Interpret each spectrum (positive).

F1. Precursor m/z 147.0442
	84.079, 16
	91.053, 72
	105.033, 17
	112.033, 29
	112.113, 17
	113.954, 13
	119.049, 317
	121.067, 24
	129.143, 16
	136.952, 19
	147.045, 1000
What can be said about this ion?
The ion is C9H7O2+. A better scan would help confirm this. Estimated probability 0.98. tR 1.3 min.
Peaks:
- 147.045 C9H7O2+ precursor
- 119.049 C8H7O+ loss of CO
- 105.033 C7H5O+ loss of C2H2O
- 91.053 C7H7+ loss of C2O2

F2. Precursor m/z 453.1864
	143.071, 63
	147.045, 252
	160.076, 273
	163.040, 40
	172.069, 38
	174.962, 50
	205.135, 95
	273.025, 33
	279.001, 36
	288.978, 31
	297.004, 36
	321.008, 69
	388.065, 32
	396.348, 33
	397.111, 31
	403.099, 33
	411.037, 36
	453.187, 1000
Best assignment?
Likely formula C21H28N2O9 ([M+H]+, ion C21H29N2O9+). A better scan would help confirm this. Estimated probability 0.83. tR 1.3 min.
Peaks:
- 453.187 C21H29N2O9+ precursor
- 273.025 C10H9O9+
- 163.040 C9H7O3+
- 160.076 C10H10NO+
- 147.045 C9H7O2+
- 143.071 C7H11O3+
Possible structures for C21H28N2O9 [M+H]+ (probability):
- CN(C)CCc1c[nH]c2ccc(OC3OC(COC(=O)CC(=O)O)C(O)C(O)C3O)cc12 (in silico) (10%)
- CN(C)CCc1c[nH]c2cccc(OC3OC(COC(=O)CC(=O)O)C(O)C(O)C3O)c12 (in silico) (5%)
- not listed (85%)

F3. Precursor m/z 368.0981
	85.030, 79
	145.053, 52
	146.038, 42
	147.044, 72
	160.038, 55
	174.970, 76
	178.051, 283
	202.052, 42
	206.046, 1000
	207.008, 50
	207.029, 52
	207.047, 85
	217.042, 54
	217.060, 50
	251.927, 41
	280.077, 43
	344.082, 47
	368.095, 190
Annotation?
Best ion formula, uncertain: C16H18NO9+. tR 1.3 min.

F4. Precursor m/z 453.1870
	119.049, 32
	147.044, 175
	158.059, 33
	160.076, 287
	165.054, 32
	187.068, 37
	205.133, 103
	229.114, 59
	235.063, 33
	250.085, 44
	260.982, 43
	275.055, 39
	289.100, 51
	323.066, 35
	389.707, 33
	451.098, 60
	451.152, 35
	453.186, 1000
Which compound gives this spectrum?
Likely formula C21H28N2O9 ([M+H]+, ion C21H29N2O9+). A better scan would help confirm this. Estimated probability 0.90. tR 1.3 min.
Peaks:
- 453.186 C21H29N2O9+ precursor
- 275.055 C14H11O6+
- 235.063 C15H9NO2+•
- 205.133 C12H17N2O+
- 160.076 C10H10NO+
- 147.044 C9H7O2+
- 119.049 C8H7O+
Possible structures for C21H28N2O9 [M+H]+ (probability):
- CN(C)CCc1c[nH]c2ccc(OC3OC(COC(=O)CC(=O)O)C(O)C(O)C3O)cc12 (in silico) (10%)
- CN(C)CCc1c[nH]c2cccc(OC3OC(COC(=O)CC(=O)O)C(O)C(O)C3O)c12 (in silico) (5%)
- not listed (85%)

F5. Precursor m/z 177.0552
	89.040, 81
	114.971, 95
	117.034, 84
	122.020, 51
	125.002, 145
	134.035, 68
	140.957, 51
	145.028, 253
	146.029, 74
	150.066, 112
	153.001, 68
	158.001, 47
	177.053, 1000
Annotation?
Losses from the precursor: CH4O to 145.028, C2H4O2 to 117.034. No formula scored well. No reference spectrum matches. tR 1.3 min.

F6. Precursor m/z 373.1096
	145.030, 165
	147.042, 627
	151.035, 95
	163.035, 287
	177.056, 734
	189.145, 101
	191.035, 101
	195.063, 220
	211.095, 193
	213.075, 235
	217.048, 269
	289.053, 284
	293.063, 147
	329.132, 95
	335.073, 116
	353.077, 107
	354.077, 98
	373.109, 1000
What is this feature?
Best ion formula, uncertain: C14H22NaO10+. A better scan would help confirm this. Estimated probability 0.79. tR 1.3 min.
Peaks:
- 373.109 C14H22NaO10+ precursor
- 289.053 C9H14NaO9+ loss of C5H8O
- 213.075 C8H14NaO5+
- 211.095 C9H16NaO4+
- 195.063 C8H12NaO4+
- 191.035 C10H7O4+
- 177.056 C10H9O3+
- 147.042 C7H8NaO2+

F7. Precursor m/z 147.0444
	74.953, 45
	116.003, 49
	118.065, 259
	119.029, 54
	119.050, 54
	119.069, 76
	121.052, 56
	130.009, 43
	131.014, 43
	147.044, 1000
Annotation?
Best ion formula, uncertain: C9H7O2+. tR 1.3 min.

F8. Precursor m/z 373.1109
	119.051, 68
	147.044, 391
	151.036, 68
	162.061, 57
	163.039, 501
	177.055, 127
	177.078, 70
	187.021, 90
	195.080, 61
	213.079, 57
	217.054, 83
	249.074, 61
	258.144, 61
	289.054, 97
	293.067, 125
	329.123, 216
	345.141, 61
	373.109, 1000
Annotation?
Best ion formula, uncertain: C14H22NaO10+. A better scan would help confirm this. Estimated probability 0.88. tR 1.3 min.
Peaks:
- 373.109 C14H22NaO10+ precursor
- 289.054 C9H14NaO9+ loss of C5H8O
- 249.074 C11H14NaO5+
- 177.055 C10H9O3+
- 163.039 C9H7O3+
- 151.036 C6H8NaO3+
- 147.044 C9H7O2+

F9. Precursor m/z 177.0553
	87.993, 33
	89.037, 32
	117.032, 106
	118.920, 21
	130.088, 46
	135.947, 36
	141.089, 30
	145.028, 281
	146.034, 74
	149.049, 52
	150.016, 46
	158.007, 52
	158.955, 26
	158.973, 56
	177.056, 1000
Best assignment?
Best ion formula, uncertain: C10H9O3+. tR 1.3 min.

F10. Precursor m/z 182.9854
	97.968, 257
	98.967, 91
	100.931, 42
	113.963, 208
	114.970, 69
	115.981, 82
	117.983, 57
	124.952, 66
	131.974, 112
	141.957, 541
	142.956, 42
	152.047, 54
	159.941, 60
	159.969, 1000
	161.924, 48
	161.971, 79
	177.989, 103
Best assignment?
Reads as inorganic or metal-containing ion. Estimated probability 0.80. tR 1.3 min.

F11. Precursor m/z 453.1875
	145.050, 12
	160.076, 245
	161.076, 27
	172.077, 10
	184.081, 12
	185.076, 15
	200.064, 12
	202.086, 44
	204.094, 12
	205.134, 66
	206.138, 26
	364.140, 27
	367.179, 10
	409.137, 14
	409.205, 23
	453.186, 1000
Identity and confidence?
Likely formula C21H28N2O9 ([M+H]+, ion C21H29N2O9+). Estimated probability 0.89. tR 1.4 min.
Peaks:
- 453.186 C21H29N2O9+ precursor
- 364.140 C18H22NO7+ loss of C3H7NO2
- 205.134 C12H17N2O+
- 184.081 C5H14NO6+
- 172.077 C11H10NO+
- 160.076 C10H10NO+
- 145.050 C6H9O4+
Possible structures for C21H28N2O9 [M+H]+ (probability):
- CN(C)CCc1c[nH]c2ccc(OC3OC(COC(=O)CC(=O)O)C(O)C(O)C3O)cc12 (in silico) (12%)
- CN(C)CCc1c[nH]c2cccc(OC3OC(COC(=O)CC(=O)O)C(O)C(O)C3O)c12 (in silico) (6%)
- not listed (82%)

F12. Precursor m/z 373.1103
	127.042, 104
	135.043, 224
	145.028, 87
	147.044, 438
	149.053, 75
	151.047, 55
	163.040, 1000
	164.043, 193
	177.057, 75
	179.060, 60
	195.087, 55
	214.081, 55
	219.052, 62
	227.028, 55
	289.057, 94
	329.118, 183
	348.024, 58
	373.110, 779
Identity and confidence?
Best ion formula, uncertain: C14H22NaO10+. A better scan would help confirm this. Estimated probability 0.85. tR 1.4 min.
Peaks:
- 373.110 C14H22NaO10+ precursor
- 289.057 C11H13O9+ loss of C3H9NaO
- 195.087 C7H15O6+
- 163.040 C9H7O3+
- 147.044 C9H7O2+
- 145.028 C9H5O2+

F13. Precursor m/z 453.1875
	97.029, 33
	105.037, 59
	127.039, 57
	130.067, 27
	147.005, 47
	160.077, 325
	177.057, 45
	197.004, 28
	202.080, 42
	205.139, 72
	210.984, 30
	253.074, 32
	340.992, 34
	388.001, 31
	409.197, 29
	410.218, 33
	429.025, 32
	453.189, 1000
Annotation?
Likely formula C21H28N2O9 ([M+H]+, ion C21H29N2O9+). A better scan would help confirm this. Estimated probability 0.90. tR 1.4 min.
Peaks:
- 453.189 C21H29N2O9+ precursor
- 409.197 C20H29N2O7+ loss of CO2
- 210.984 C3H3N2O9+
- 197.004 C3H5N2O8+
- 177.057 C13H7N+•
- 160.077 C10H10NO+
- 127.039 C6H7O3+
- 97.029 C5H5O2+
Possible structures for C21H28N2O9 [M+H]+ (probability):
- CN(C)CCc1c[nH]c2ccc(OC3OC(COC(=O)CC(=O)O)C(O)C(O)C3O)cc12 (in silico) (10%)
- CN(C)CCc1c[nH]c2cccc(OC3OC(COC(=O)CC(=O)O)C(O)C(O)C3O)c12 (in silico) (5%)
- not listed (85%)

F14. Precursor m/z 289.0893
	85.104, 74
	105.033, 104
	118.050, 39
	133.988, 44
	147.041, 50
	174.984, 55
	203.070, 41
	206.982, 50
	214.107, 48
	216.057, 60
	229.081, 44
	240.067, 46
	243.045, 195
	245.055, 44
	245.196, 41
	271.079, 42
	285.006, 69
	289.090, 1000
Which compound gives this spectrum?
Losses from the precursor: H2O to 271.079. Low-mass fragments fit 118.050 C4H8NO3+. No formula scored well. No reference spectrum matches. tR 1.4 min.

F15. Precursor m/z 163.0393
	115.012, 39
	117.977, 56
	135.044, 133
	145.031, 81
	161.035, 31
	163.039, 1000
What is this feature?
Likely formula C9H6O3 ([M+H]+, ion C9H7O3+). tR 1.4 min.

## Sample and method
Organism or sample type: Citrus sinensis
MS platform: maXis 4G
Preparation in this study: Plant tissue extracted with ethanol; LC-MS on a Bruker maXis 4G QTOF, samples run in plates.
Material: Leaf
Health: Survivor
Strain: Ruby Red
Genotype: rootstock: 897 (Cleo x Flying Dragon Trifoliate)
Hlb disease rating: 2
Dataset: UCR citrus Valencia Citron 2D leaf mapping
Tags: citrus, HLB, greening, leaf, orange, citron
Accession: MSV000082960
